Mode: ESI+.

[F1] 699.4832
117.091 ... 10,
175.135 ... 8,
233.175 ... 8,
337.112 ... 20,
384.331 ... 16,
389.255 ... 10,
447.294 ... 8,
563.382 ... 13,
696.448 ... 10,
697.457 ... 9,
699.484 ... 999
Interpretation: Tentative composition C38H69NO8P+. What was isolated is the M+1 isotope of that ion. RT = 541 s

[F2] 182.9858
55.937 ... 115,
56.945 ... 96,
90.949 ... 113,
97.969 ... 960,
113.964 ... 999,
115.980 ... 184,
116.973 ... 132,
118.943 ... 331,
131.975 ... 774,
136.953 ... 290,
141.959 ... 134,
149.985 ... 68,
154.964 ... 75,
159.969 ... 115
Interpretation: Likely inorganic or metal-containing ion. RT = 745 s

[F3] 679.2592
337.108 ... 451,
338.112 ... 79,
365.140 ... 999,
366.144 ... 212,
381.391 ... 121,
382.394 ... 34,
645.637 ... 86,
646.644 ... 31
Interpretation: Formula candidates: C33H43O15+ (57% of fragment height). RT = 548 s

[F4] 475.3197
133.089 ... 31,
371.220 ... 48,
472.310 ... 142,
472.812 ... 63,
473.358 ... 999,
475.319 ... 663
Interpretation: Tentative composition C27H43N2O5+. The call may need more than this one scan. RT = 429 s

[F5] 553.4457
71.088 ... 84,
85.104 ... 159,
89.062 ... 497,
99.121 ... 70,
111.118 ... 76 "C8H15+",
133.090 ... 999,
134.094 ... 65,
144.078 ... 67,
177.117 ... 546,
318.215 ... 99,
327.215 ... 87 "C13H31N2O7+",
340.235 ... 67 "C15H34NO7+",
371.239 ... 129 "C15H35N2O8+",
551.368 ... 441
Interpretation: Tentative composition C28H61N2O8+. This ion alone may not settle the call. RT = 438 s

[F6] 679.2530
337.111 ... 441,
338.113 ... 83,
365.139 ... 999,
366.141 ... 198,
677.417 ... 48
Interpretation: Formula candidates: C40H39O10+ (92% of fragment height). RT = 613 s

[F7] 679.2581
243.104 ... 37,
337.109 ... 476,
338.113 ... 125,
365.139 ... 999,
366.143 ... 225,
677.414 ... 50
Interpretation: Formula candidates: C33H43O15+ (93% of fragment height). RT = 577 s

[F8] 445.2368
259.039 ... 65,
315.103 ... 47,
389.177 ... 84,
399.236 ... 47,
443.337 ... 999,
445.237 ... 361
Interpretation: Tentative composition C20H39NaO7P+. This scan alone may not settle the call. Some main peaks are unassigned, so the spectrum may be mixed. RT = 704 s

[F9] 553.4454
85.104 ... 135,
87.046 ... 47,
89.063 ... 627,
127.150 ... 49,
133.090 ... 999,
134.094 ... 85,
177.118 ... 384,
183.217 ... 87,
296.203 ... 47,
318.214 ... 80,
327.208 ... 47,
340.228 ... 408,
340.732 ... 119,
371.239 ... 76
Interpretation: Tentative composition C28H61N2O8+. This ion alone may not settle the call. Some main peaks are unassigned, so the spectrum may be mixed. RT = 448 s

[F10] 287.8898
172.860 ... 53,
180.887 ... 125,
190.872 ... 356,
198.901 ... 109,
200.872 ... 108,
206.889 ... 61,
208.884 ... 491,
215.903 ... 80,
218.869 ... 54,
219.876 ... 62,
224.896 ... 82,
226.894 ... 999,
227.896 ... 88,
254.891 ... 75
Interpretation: Likely inorganic or metal-containing ion. RT = 748 s

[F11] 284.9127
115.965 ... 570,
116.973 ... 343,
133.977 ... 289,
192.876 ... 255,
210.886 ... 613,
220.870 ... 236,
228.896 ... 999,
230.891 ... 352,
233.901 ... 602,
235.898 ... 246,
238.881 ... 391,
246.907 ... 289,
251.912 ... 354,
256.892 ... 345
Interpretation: Likely inorganic or metal-containing ion. RT = 669 s

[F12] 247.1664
107.060 ... 58 "C6H7N2+",
124.087 ... 999 "C6H10N3+",
125.086 ... 73,
148.089 ... 340,
149.110 ... 40,
162.990 ... 52,
163.089 ... 46,
165.116 ... 112,
189.114 ... 71 "C10H13N4+ loss of C2H6N2",
245.151 ... 55
Interpretation: Tentatively 2-amino-4,6-dimethylpyrimidine, Cc1cc(C)nc(N)n1 (C6H9N3, [2M+H]+). This ion alone may not settle the call. RT = 730 s

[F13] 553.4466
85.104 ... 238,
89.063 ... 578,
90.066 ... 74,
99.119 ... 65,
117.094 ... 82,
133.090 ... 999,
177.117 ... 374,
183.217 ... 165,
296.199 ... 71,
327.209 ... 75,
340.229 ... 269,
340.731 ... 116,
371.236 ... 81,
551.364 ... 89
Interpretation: Tentative composition C28H61N2O8+. This ion alone may not settle the call. Some main peaks are unassigned, so the spectrum may be mixed. RT = 450 s

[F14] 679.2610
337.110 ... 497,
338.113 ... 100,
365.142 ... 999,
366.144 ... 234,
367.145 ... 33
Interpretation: Formula candidates: C33H43O15+ (81% of fragment height). RT = 538 s

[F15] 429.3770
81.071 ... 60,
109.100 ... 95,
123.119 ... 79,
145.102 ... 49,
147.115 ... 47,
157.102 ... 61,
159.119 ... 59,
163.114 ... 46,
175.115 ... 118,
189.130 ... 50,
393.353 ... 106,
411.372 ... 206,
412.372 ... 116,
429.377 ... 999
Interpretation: Composition C29H49O2+; not identified further. This scan alone may not settle the call. RT = 563 s

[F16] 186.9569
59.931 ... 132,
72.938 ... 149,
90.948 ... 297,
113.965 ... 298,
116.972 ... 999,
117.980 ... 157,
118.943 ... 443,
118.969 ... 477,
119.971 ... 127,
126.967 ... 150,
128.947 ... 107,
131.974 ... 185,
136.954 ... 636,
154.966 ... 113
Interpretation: Likely inorganic or metal-containing ion. RT = 749 s

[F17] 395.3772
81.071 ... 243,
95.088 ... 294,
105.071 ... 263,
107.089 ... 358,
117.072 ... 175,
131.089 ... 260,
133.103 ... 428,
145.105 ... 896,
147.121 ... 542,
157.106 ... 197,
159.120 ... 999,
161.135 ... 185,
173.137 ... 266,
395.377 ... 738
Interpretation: Low-mass fragments fit 81.071 C6H9+. RT = 467 s

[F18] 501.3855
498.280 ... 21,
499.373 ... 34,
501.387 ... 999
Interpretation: Tentative composition C30H54NaO4+. This ion alone may not settle the call. RT = 490 s

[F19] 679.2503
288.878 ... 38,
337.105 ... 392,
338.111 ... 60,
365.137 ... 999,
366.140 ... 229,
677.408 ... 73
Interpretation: Formula candidates: C29H43O18+ (83% of fragment height); C33H40N2NaO12+ (83% of fragment height); C40H39O10+ (83% of fragment height). RT = 723 s

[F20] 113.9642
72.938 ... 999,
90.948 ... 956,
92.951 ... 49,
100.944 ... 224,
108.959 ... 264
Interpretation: Likely inorganic or metal-containing ion. RT = 744 s

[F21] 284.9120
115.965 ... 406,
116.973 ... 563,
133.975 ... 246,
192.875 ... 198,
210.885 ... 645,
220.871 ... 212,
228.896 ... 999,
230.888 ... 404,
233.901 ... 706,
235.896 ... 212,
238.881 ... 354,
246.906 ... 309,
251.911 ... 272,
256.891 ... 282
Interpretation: Likely inorganic or metal-containing ion. RT = 698 s

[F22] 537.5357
281.296 ... 156 "C18H37N2+",
282.281 ... 999 "C18H36NO+",
283.282 ... 197,
299.309 ... 205 "C18H39N2O+",
318.794 ... 125,
336.804 ... 227,
354.816 ... 74,
363.794 ... 80,
381.802 ... 253,
415.810 ... 70,
426.799 ... 228,
471.799 ... 88,
489.812 ... 99,
535.332 ... 85
Interpretation: [M+H]+ of C34H68N2O2; a weak lead is N-[2-(hexadecanoylamino)ethyl]hexadecanamide, CCCCCCCCCCCCCCCC(=O)NCCNC(=O)CCCCCCCCCCCCCCC or something close to it. RT = 679 s.
Chance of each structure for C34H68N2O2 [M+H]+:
  N-[2-(hexadecanoylamino)ethyl]hexadecanamide, CCCCCCCCCCCCCCCC(=O)NCCNC(=O)CCCCCCCCCCCCCCC: 0.65
  something else: 0.35

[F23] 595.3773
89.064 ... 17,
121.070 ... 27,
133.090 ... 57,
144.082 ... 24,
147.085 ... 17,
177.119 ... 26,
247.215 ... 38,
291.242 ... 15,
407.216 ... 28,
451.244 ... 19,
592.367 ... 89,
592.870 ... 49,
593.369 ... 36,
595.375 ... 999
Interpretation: Tentative composition C31H56NaO9+. This scan alone may not settle the call. RT = 422 s

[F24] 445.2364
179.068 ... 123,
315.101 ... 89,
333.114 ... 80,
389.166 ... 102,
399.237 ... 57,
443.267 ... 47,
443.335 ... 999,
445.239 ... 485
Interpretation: Tentative composition C20H39NaO7P+. RT = 702 s

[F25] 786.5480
117.092 ... 16 "C6H13O2+",
157.126 ... 10,
175.134 ... 12 "C9H19O3+",
186.121 ... 9,
233.178 ... 11,
389.268 ... 8,
447.302 ... 11,
505.343 ... 12,
563.377 ... 8,
621.420 ... 16,
786.545 ... 999 "precursor"
Interpretation: A weak lead: PC O-36:6, C44H78NO7P, [M+Na]+. This ion alone may not settle the call. RT = 574 s

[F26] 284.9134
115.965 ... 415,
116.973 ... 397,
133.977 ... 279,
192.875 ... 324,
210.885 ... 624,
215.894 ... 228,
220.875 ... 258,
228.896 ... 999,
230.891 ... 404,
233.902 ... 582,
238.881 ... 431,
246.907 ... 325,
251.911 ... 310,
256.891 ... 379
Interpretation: Likely inorganic or metal-containing ion. RT = 636 s

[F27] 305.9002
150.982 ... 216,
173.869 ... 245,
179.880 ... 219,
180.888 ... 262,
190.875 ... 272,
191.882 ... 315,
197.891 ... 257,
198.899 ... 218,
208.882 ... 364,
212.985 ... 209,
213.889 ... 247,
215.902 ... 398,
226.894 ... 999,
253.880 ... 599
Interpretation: Likely inorganic or metal-containing ion. RT = 741 s

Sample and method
Organism or sample type: Homo sapiens
Instrument: maXis
Preparation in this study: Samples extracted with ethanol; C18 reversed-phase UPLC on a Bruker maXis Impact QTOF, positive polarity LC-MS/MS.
Clinical group: healthy late preterm infant
Method: C18 RP-UPLC maXis Impact positive mode
Material: skin swab
Tags: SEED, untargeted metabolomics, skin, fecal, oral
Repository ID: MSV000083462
